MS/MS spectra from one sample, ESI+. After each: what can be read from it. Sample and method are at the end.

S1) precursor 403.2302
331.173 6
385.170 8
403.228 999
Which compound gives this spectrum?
Tentative composition C18H36NaO8+. RT = 310 s

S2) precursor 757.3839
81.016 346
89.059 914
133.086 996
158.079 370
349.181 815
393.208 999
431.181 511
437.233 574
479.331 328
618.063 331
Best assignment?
The ion is C32H62NaO18+. Another ion of the same compound would help confirm this. RT = 341 s

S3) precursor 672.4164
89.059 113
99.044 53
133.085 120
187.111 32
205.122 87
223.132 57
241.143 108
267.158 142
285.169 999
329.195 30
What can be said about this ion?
Tentative composition C29H63NNaO14+. Another ion of the same compound would help confirm this. Estimated probability 0.59. RT = 373 s.
Assigned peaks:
  285.169: C15H25O5+
  267.158: C15H23O4+
  241.143: C13H21O4+
  223.132: C13H19O3+
  205.122: C13H17O2+
  99.044: C5H7O2+
  89.059: C4H9O2+

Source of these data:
Source given for the study: environmental samples
Mass spectrometer: LTQ Orbitrap Elite
Study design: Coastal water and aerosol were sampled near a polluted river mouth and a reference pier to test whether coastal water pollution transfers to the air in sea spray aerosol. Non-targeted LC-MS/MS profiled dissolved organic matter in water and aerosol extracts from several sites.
Preparation in this study: Water extracted by PPL solid-phase extraction; aerosol collected on quartz fiber filters and extracted; LC-MS/MS in positive mode on LTQ Orbitrap Elite.
Material: seawater or river water
Method: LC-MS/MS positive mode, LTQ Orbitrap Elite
Setting: pier ocean water
Extract: PPL solid-phase extraction
Site: Imperial Beach
Latitude and longitude as deposited: 32.58 N, 117.14 W
Dataset: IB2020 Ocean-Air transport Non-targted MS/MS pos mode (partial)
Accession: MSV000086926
